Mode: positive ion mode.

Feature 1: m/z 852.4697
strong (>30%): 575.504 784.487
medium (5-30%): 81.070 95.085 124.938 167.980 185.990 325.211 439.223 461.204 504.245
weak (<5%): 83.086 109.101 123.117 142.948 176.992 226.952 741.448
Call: Small ions: 95.085 C7H11+, 81.070 C6H9+. Eluted at 463 s.

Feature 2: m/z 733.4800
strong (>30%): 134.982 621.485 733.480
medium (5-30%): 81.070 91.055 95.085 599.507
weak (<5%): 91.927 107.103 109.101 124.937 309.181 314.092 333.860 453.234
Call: Tentatively CCCCCC=CCC=CCCCCCCCC(=O)OCC(COP(=O)(O)OC)OC(=O)CCCCCCCC=CCC=CCCCCC or a related isomer (C40H71O8P, [M+Na]+). Eluted at 314 s.
Chance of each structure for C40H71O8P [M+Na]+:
  CCCCCC=CCC=CCCCCCCCC(=O)OCC(COP(=O)(O)OC)OC(=O)CCCCCCCC=CCC=CCCCCC 61%
  CCC=CCC=CCC=CCCCCCCCCCC(=O)OC(COC(=O)CCCCCCCC=CCCCCCC)COP(=O)(O)OC 4%
  none of these 35%
Peaks:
  733.480 = C40H71NaO8P+ (precursor)
  134.982 = CH5NaO4P+
  95.085 = C7H11+
  91.055 = C7H7+
  81.070 = C6H9+

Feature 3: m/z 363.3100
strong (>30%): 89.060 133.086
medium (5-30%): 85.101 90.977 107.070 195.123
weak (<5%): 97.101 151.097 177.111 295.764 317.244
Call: Tentatively 3,6,9,12-Tetraoxatetracosan-1-ol, CCCCCCCCCCCCOCCOCCOCCOCCO or a related isomer (C20H42O5, [M+H]+). Likely class: Organooxygen compounds. Eluted at 330 s.
Chance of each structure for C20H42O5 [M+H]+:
  3,6,9,12-Tetraoxatetracosan-1-ol, CCCCCCCCCCCCOCCOCCOCCOCCO 30%
  2-[2-[2-[2-(3-methylundecoxy)ethoxy]ethoxy]ethoxy]ethanol, CCCCCCCCC(C)CCOCCOCCOCCOCCO 3%
  none of these 67%
Peaks:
  195.123 = C8H19O5+
  151.097 = C6H15O4+
  107.070 = C4H11O3+
  85.101 = C6H13+

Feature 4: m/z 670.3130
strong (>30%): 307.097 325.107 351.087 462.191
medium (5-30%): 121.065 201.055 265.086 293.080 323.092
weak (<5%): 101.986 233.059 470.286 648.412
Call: Ranked ion formulas (unconfirmed): C38H44N3O8+ (93% of fragment height). Small ions: 121.065 C8H9O+. Eluted at 228 s.

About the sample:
Sample origin: Zea mays
MS platform: Q-Exactive
Preparation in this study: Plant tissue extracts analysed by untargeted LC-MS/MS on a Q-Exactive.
Material: root
Treatment: uninoculated control
Time: time point T4
Study: Corn Time Laps II
Accession: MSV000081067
